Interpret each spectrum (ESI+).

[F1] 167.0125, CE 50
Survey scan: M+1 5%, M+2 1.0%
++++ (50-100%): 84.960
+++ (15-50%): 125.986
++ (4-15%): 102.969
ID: Likely inorganic or metal-containing ion. A better scan would help confirm this. Estimated probability 0.78. Retention time: 13.0 min.

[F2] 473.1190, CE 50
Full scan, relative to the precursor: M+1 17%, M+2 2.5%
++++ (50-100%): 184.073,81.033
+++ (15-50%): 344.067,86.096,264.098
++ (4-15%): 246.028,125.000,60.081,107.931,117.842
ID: C14H27N4O10P2+; most likely C14H26N4O10P2 as [M+H]+. No structure assigned. Estimated probability 0.78. Retention time: 13.0 min.
Assigned peaks: 60.081 = C3H10N+; 81.033 = C5H5O+; 86.096 = C5H12N+; 184.073 = C5H15NO4P+; 246.028 = C5H14NO6P2+
Structure candidates for C14H26N4O10P2 [M+H]+, most likely first: C[N+](C)(C)CCOP(=O)(O)OP(=O)([O-])OCC1OC(n2ccc(N)nc2=O)CC1O (31%); other (69%)

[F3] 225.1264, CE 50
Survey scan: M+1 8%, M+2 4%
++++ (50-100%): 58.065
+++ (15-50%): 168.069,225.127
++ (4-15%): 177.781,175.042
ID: C8H21N2O3S+; most likely C8H20N2O3S as [M+H]+. No structure assigned. Estimated probability 0.79. Retention time: 13.0 min.
Assigned peaks: 58.065 = C3H8N+; 168.069 = C5H14NO3S+; 225.127 = precursor

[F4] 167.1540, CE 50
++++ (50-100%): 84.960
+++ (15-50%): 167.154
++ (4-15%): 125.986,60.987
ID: Ion formula probably C10H19N2+. Much of the strong signal is not assigned to this ion. The spectrum may be mixed. Retention time: 13.0 min.

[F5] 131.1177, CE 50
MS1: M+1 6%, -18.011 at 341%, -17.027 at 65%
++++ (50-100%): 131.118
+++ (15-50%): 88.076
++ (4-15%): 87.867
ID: C6H15N2O+; most likely C6H14N2O as [M+H]+. No structure assigned. A better scan would help confirm this. Estimated probability 0.82. Retention time: 13.0 min.
Assigned peaks: 88.076 = C4H10NO+; 131.118 = precursor
Structure candidates for C6H14N2O [M+H]+, most likely first: 1-Piperazineethanol, OCCN1CCNCC1 (23%); other (77%)

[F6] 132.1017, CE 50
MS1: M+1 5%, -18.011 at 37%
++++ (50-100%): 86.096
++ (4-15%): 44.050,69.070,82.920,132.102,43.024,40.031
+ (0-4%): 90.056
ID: Likely Leucine, CC(C)CC(N)C(=O)O or a close isomer (C6H13NO2, [M+H]+). Estimated probability 0.81. Retention time: 13.0 min.
Assigned peaks: 44.050 = C2H6N+; 69.070 = C5H9+; 86.096 = C5H12N+; 132.102 = precursor
Structure candidates for C6H13NO2 [M+H]+, most likely first: Leucine, CC(C)CC(N)C(=O)O (81%); other (19%)

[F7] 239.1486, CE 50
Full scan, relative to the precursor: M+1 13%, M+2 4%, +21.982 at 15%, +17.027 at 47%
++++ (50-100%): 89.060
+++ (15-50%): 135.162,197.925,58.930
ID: [M+H]+ of C10H22O6; best candidate, uncertain: pentaethylene glycol, OCCOCCOCCOCCOCCO. Estimated probability 0.50. Retention time: 13.0 min.
Assigned peaks: 89.060 = C4H9O2+
Structure candidates for C10H22O6 [M+H]+, most likely first: pentaethylene glycol, OCCOCCOCCOCCOCCO (50%); other (50%)

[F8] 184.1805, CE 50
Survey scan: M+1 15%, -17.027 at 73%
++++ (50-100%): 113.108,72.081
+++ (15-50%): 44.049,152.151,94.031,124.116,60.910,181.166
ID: Ion formula probably C10H22N3+. Estimated probability 0.73. Retention time: 13.0 min.
Assigned peaks: 44.049 = C2H6N+; 72.081 = C4H10N+; 113.108 = C6H13N2+
Structure candidates for C10H21N3 [M+H]+, most likely first: 2,2,3,8,8-pentamethyl-1,3,5-triazabicyclo[5.1.0]octane, CN1CNCC2N(C2(C)C)C1(C)C (11%); other (89%)

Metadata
Source: Homo sapiens (uninfected)
Instrument: Thermo Orbitrap Exploris 240
Health: uninfected
Dose: 41 µM
Material: red blood cells
Time: 8 h
Sample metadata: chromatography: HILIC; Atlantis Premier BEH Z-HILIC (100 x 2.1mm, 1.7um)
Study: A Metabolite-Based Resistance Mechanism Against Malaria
